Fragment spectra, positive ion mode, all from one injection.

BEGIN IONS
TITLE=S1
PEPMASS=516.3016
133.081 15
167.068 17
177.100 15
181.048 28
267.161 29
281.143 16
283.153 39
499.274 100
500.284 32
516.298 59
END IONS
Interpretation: Mass differences fit NH3 to 499.274. It comes off at 2.5 min.

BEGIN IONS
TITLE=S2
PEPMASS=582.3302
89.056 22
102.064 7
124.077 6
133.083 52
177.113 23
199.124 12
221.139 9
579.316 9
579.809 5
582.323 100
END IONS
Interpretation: Small ions: 124.077 C7H10NO+, 102.064 C3H8N3O+. It comes off at 3.0 min.

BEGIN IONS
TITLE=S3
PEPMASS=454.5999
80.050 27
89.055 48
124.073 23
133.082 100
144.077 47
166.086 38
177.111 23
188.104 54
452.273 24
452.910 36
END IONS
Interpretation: Small ions: 80.050 C5H6N+. It comes off at 3.1 min.

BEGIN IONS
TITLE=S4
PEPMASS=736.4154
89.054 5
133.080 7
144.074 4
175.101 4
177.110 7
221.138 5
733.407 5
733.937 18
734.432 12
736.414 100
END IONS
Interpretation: No confident match or formula. It comes off at 3.1 min.

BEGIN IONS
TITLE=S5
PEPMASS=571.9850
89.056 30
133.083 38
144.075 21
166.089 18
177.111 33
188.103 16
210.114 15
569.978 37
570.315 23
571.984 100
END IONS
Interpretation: Small ions: 144.075 C5H10N3O2+. It comes off at 3.2 min.

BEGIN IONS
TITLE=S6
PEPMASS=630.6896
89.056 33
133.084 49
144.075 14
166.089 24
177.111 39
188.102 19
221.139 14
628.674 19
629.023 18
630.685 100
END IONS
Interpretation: Small ions: 144.075 C5H10N3O2+. It comes off at 3.2 min.

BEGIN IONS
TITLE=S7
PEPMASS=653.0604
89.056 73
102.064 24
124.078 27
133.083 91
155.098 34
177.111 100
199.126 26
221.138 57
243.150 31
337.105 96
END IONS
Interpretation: Small ions: 102.064 C3H8N3O+. It comes off at 3.2 min.

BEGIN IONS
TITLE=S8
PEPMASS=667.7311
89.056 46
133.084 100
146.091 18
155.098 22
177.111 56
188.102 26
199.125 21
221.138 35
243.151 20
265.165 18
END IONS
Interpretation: Unassigned. It comes off at 3.2 min.

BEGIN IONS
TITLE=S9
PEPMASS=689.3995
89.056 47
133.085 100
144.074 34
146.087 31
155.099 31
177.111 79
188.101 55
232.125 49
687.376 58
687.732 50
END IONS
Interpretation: Small ions: 144.074 C5H10N3O2+. It comes off at 3.2 min.

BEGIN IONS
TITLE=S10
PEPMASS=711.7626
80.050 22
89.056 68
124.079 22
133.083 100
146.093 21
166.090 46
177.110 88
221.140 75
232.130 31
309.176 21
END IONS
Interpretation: Small ions: 80.050 C5H6N+. It comes off at 3.2 min.

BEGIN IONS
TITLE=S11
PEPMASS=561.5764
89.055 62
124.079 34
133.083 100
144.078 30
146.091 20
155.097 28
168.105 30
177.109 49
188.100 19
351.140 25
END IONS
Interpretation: No annotation. It comes off at 3.3 min.

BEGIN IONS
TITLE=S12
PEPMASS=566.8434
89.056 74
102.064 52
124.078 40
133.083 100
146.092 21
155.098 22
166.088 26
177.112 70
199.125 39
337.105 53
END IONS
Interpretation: Small ions: 102.064 C3H8N3O+. It comes off at 3.3 min.

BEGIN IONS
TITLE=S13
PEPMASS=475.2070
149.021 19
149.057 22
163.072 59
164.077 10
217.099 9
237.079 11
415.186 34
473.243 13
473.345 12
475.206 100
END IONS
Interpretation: Mass differences fit C2H4O2 to 415.186. It comes off at 4.0 min.

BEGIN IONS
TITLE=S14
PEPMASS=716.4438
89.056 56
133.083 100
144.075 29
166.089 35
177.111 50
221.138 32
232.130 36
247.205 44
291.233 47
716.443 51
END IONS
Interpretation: Small ions: 144.075 C5H10N3O2+. It comes off at 4.6 min.

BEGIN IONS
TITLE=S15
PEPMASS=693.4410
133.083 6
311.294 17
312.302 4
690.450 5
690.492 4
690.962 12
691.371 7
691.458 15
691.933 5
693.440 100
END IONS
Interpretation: No annotation. It comes off at 5.6 min.

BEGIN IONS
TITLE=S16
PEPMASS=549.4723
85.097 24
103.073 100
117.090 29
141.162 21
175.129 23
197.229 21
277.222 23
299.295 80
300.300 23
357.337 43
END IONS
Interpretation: Small ions: 141.162 C10H21+. It comes off at 6.2 min.

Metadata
Organism or sample type: Homo sapiens
Instrument: maXis
This injection: material: skin; clinical group: healthy
Title: DrugMetabolism
